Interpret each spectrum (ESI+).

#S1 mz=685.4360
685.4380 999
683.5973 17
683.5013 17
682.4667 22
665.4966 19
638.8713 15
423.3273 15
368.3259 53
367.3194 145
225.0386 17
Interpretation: Ion formula probably C42H63NaO4P+. Another ion of the same compound would help confirm this. Elutes at 11.3 min.

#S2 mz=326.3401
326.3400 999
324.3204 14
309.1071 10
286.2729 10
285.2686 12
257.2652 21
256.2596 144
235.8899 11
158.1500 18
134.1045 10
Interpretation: The ion is C21H44NO+. Elutes at 11.3 min.

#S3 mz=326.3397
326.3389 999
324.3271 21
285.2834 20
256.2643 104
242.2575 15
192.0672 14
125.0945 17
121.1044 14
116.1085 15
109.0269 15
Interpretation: Ion formula probably C21H44NO+. (p = 0.64). Elutes at 11.3 min.
Peak formulas, by exact mass: 326.3389 C21H44NO+ (precursor); 256.2643 C16H34NO+; 125.0945 C8H13O+

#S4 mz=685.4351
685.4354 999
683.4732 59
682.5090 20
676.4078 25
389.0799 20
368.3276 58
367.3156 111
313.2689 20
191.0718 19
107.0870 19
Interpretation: The ion is C42H63NaO4P+. Another ion of the same compound would help confirm this. Elutes at 11.3 min.

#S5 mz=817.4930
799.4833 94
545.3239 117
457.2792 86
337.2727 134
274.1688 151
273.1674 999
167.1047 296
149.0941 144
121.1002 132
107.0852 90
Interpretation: By mass alone: 107.0852 C8H11+. No confident formula. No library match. Elutes at 11.3 min.

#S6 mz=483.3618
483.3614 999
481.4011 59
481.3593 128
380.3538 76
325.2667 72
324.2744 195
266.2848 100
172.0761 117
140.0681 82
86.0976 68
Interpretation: By mass alone: 86.0976 C5H12N+. No confident formula. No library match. Elutes at 11.3 min.

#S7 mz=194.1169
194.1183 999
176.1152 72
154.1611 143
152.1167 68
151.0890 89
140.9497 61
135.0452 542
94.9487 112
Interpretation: The ion is C11H16NO2+. A better scan would help confirm this. Elutes at 11.3 min.

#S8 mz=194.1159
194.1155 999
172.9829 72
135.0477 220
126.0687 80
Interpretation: The ion is C11H16NO2+. A better scan would help confirm this. Elutes at 11.4 min.

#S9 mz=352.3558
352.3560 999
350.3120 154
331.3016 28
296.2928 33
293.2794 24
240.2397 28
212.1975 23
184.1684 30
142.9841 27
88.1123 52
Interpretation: Ion formula probably C23H46NO+. A better scan would help confirm this. Elutes at 11.4 min.

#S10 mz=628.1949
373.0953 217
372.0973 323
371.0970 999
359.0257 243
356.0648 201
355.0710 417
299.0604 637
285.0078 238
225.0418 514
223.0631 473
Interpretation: Likely siloxane background ion. (p = 0.95). Elutes at 11.4 min.

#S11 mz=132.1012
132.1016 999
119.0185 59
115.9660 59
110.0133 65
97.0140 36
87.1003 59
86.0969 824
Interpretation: Tentatively Leucine, CC(C)CC(N)C(=O)O or a related isomer (C6H13NO2, [M+H]+). A better scan would help confirm this. (p = 0.60). Elutes at 11.5 min.
Peak formulas, by exact mass: 132.1016 C6H14NO2+ (precursor); 86.0969 C5H12N+
Candidates for C6H13NO2 [M+H]+, with the chance of each: Leucine, CC(C)CC(N)C(=O)O 0.60; Isoleucine, CCC(C)C(N)C(=O)O 0.05; something else 0.35

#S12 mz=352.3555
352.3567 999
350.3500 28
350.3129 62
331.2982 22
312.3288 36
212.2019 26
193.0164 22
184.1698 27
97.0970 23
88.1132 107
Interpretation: Tentatively amylamine-C18:1, CCCCCCCCC=CCCCCCCCC(=O)NCCCCC or a related isomer (C23H45NO, [M+H]+). Elutes at 11.5 min.

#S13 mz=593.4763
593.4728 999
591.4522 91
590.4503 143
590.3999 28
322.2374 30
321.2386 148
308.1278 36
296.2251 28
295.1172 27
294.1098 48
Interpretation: Ion formula probably C36H65O6+. A better scan would help confirm this. Elutes at 11.5 min.

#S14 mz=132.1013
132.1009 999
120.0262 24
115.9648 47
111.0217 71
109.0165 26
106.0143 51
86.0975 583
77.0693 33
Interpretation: Tentatively Leucine, CC(C)CC(N)C(=O)O or a related isomer (C6H13NO2, [M+H]+). A better scan would help confirm this. (p = 0.58). Elutes at 11.5 min.
Peak formulas, by exact mass: 132.1009 C6H14NO2+ (precursor); 86.0975 C5H12N+
Candidates for C6H13NO2 [M+H]+, with the chance of each: Leucine, CC(C)CC(N)C(=O)O 0.58; Isoleucine, CCC(C)C(N)C(=O)O 0.08; something else 0.34

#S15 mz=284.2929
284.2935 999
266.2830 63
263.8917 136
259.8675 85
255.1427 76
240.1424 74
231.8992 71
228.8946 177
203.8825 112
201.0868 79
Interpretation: Ion formula probably C18H38NO+. Elutes at 11.5 min.

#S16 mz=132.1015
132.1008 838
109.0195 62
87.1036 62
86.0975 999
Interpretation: Tentatively Leucine, CC(C)CC(N)C(=O)O or a related isomer (C6H13NO2, [M+H]+). A better scan would help confirm this. (p = 0.58). Elutes at 11.5 min.
Peak formulas, by exact mass: 132.1008 C6H14NO2+ (precursor); 86.0975 C5H12N+
Candidates for C6H13NO2 [M+H]+, with the chance of each: Leucine, CC(C)CC(N)C(=O)O 0.58; Isoleucine, CCC(C)C(N)C(=O)O 0.08; something else 0.34

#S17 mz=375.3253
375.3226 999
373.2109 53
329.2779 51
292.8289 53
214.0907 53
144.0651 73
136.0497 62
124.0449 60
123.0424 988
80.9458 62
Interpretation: C25H43O2+; most likely C25H42O2 as [M+H]+. No structure assigned. A better scan would help confirm this. (p = 0.70). Elutes at 11.5 min.
Peak formulas, by exact mass: 375.3226 C25H43O2+ (precursor); 123.0424 C7H7O2+

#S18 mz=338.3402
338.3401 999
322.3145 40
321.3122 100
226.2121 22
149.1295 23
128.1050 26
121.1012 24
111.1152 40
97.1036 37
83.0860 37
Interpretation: Tentatively the lipid FA 22:1 amide (C22H43NO, [M+H]+). (p = 0.53). Elutes at 11.5 min.
Peak formulas, by exact mass: 338.3401 C22H44NO+ (precursor); 321.3122 C22H41O+; 128.1050 C7H14NO+; 121.1012 C9H13+; 111.1152 C8H15+; 83.0860 C6H11+

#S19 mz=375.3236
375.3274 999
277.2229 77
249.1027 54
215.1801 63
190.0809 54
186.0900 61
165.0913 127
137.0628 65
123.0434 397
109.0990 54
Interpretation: Ion formula probably C25H43O2+. A better scan would help confirm this. Elutes at 11.5 min.

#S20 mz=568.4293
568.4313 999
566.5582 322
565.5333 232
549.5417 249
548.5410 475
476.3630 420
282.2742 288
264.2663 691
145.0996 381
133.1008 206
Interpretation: By mass alone: 133.1008 C10H13+. No confident formula. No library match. Elutes at 11.6 min.

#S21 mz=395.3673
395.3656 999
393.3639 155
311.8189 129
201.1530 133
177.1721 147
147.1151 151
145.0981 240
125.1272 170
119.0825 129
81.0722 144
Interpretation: Ion formula probably C29H47+. A better scan would help confirm this. Much of the strong signal is not assigned to this ion. Elutes at 11.6 min.

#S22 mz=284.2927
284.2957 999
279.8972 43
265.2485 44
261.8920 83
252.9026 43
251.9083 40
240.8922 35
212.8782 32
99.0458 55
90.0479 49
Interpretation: Ion formula probably C18H38NO+. Elutes at 11.6 min.

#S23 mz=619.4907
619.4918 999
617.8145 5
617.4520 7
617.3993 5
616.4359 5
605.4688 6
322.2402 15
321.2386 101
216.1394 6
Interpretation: Ion formula probably C38H67O6+. A better scan would help confirm this. (p = 0.69). Elutes at 11.6 min.
Peak formulas, by exact mass: 619.4918 C38H67O6+ (precursor); 321.2386 C20H33O3+

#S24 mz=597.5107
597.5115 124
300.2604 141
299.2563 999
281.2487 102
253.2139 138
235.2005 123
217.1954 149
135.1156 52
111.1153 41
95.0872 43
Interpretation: Ion formula probably C36H69O6+. (p = 0.81). Elutes at 11.6 min.
Peak formulas, by exact mass: 597.5115 C36H69O6+ (precursor); 299.2563 C18H35O3+; 281.2487 C18H33O2+; 253.2139 C16H29O2+; 217.1954 C16H25+; 135.1156 C10H15+; 111.1153 C8H15+

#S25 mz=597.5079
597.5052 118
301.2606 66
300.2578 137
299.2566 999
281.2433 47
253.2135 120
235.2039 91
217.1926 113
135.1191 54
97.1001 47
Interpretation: Ion formula probably C36H69O6+. (p = 0.81). Elutes at 11.7 min.
Peak formulas, by exact mass: 597.5052 C36H69O6+ (precursor); 299.2566 C18H35O3+; 253.2135 C16H29O2+; 235.2039 C16H27O+; 217.1926 C16H25+; 97.1001 C7H13+

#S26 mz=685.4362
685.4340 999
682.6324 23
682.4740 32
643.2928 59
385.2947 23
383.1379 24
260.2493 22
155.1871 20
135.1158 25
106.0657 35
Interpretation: The ion is C42H63NaO4P+. Another ion of the same compound would help confirm this. Elutes at 11.8 min.

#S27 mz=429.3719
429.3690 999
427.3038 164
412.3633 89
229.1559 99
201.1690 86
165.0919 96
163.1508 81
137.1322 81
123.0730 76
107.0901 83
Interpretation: Ion formula probably C29H49O2+. Elutes at 11.8 min.

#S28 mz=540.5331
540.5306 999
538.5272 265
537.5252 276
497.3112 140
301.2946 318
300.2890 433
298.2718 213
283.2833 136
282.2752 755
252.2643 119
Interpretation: Ion formula probably C34H70NO3+. A better scan would help confirm this. Elutes at 11.8 min.

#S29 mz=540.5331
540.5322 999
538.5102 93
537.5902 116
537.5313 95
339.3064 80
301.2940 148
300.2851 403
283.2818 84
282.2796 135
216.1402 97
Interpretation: Ion formula probably C34H70NO3+. A better scan would help confirm this. Elutes at 11.9 min.

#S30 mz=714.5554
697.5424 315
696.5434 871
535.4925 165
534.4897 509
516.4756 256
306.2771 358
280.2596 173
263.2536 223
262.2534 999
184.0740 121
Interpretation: Tentatively the lipid HexCer 34:2;O3 (C40H75NO9, [M+H]+). A better scan would help confirm this. (p = 0.64). Elutes at 11.9 min.
Peak formulas, by exact mass: 696.5434 C40H74NO8+; 534.4897 C34H64NO3+; 516.4756 C34H62NO2+; 306.2771 C20H36NO+; 280.2596 C18H34NO+; 262.2534 C18H32N+; 184.0740 C12H10NO+

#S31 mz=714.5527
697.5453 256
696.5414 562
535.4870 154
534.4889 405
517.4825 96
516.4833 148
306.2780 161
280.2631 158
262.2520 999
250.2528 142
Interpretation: Tentatively the lipid HexCer 34:2;O3 (C40H75NO9, [M+H]+). (p = 0.59). Elutes at 11.9 min.
Peak formulas, by exact mass: 696.5414 C40H74NO8+; 535.4870 C38H63O+; 534.4889 C34H64NO3+; 517.4825 C31H65O5+; 306.2780 C20H36NO+; 280.2631 C18H34NO+; 262.2520 C18H32N+; 250.2528 C17H32N+

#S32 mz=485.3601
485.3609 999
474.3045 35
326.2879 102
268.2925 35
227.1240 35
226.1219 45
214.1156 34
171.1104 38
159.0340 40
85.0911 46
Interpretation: Ion formula probably C29H50NaO4+. Another ion of the same compound would help confirm this. Elutes at 11.9 min.

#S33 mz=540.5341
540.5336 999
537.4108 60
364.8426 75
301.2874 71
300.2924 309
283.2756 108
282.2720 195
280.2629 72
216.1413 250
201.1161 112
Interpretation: Ion formula probably C34H70NO3+. A better scan would help confirm this. Elutes at 12.0 min.

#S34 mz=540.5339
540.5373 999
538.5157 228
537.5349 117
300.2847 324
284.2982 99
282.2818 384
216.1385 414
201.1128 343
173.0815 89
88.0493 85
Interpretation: Ion formula probably C34H70NO3+. A better scan would help confirm this. Elutes at 12.0 min.

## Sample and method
Organism: Mus musculus
Mass spectrometer: maXis
Preparation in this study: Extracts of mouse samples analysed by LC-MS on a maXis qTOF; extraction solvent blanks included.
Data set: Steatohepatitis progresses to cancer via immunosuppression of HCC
Tags: HCC, NAFLD, NASH
